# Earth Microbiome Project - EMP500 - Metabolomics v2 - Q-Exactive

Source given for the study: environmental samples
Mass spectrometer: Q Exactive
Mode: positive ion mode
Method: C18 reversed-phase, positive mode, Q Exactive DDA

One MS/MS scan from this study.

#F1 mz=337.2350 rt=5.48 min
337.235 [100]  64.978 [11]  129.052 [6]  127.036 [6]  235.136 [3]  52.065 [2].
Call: Ion formula probably C18H34NaO4+. A better scan would help confirm this.
